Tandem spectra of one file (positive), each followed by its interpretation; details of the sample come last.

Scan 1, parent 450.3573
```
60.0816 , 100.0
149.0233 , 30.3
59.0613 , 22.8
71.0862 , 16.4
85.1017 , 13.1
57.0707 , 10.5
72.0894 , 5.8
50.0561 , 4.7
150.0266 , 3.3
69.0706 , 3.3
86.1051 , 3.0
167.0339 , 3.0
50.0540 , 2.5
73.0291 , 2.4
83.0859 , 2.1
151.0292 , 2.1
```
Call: Ion formula probably C27H48NO4+. This ion alone may not settle the call. It comes off at 9.8 min.

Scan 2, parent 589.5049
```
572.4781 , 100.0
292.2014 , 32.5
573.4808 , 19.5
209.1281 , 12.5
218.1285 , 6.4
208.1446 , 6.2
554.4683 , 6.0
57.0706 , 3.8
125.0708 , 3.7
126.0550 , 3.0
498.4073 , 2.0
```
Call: Peaks explained: 572.4781 C35H62N3O3+, 218.1285 C12H16N3O+, 209.1281 C11H17N2O2+, 208.1446 C11H18N3O+. Ion C35H65N4O3+, likely [M+NH4]+ of C35H61N3O3; structure open. Likely class: Benzene and substituted derivatives. It comes off at 9.8 min.
Structure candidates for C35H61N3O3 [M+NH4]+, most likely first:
- CCCCCCCCCCCCCCCCCCC(=O)Nc1cc(NC(=O)C(C)(C)C)cc(NC(=O)C(C)(C)C)c1 (in silico): 0.11
- other: 0.89

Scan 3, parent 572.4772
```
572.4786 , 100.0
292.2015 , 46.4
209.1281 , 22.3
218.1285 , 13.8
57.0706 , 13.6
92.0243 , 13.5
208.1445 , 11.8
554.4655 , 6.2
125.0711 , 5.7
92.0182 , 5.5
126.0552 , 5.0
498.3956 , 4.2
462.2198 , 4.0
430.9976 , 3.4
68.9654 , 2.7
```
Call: Ion formula probably C35H62N3O3+. This ion alone may not settle the call. It comes off at 9.8 min.

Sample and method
Organism: Homo sapiens
MS platform: Q-Exactive MS
Study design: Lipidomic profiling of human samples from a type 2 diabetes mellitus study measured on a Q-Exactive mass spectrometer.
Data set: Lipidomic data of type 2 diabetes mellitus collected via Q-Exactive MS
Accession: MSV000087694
